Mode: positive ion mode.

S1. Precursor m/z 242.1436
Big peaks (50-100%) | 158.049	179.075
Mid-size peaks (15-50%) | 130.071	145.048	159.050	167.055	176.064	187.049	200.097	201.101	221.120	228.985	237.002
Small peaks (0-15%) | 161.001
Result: [M+H]+ of C10H19N5S; best candidate, uncertain: Prometryn, CSc1nc(NC(C)C)nc(NC(C)C)n1. Some main peaks are unassigned, so the spectrum may be mixed. Observed at 5.6 min.

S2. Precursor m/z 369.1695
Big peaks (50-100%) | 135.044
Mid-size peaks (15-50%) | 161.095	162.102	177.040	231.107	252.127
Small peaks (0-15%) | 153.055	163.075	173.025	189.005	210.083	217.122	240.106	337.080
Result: Ion formula probably C22H25O5+. Observed at 5.7 min.
Assigned peaks: m/z 135.044 C8H7O2+ | m/z 153.055 C8H9O3+ | m/z 161.095 C11H13O+ | m/z 163.075 C10H11O2+ | m/z 217.122 C14H17O2+

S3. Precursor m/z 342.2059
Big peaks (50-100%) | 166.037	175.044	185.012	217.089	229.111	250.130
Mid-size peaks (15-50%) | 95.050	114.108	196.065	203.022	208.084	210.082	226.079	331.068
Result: Ion formula probably C21H28NO3+. Some main peaks are unassigned, so the spectrum may be mixed. Observed at 5.7 min.

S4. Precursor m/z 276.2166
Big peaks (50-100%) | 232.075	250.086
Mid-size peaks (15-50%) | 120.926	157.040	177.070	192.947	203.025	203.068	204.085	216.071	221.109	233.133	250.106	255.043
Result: Ion formula probably C14H30NO4+. This ion alone may not settle the call. Some main peaks are unassigned, so the spectrum may be mixed. Observed at 5.8 min.

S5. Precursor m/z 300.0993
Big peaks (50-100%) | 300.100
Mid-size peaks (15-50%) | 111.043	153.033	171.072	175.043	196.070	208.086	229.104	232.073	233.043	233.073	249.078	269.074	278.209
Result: The ion is C18H15NNaO2+. This ion alone may not settle the call. Observed at 5.8 min.

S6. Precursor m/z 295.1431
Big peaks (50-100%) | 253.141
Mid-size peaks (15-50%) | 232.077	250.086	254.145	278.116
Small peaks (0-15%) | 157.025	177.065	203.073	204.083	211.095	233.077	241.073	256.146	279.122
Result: Ion formula probably C18H19N2O2+. Observed at 5.8 min.
Assigned peaks: m/z 177.065 C9H9N2O2+ | m/z 232.077 C16H10NO+ (loss of C2H9NO) | m/z 250.086 C16H12NO2+ (loss of C2H7N) | m/z 278.116 C18H16NO2+ (loss of NH3)
Structure candidates for C18H15NO2 [M+NH4]+, most likely first: Ethyl 2-cyano-3,3-diphenylacrylate, CCOC(=O)C(C#N)=C(c1ccccc1)c1ccccc1 0.30 | none of these 0.70

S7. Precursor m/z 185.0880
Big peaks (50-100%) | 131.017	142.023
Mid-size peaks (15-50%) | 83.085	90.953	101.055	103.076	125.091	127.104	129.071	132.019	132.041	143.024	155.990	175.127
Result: Unassigned. Observed at 5.9 min.

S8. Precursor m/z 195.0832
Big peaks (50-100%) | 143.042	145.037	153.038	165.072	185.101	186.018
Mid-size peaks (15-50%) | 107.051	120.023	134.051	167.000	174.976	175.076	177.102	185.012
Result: Mass differences fit HF to 175.076, CH2O to 165.072. Observed at 5.9 min.

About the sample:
Source given for the study: Homo sapiens
Acquired on: maXis
Preparation in this study: Products extracted in 50:50 ethanol/water, dried, resuspended with internal standards (fluconazole, amitriptyline); UPLC C18 column, maXis Q-TOF, positive ESI, data-dependent MS/MS, m/z 80-2000.
Method: UPLC-Q-TOF maXis positive mode
Material: personal beauty product
Dataset: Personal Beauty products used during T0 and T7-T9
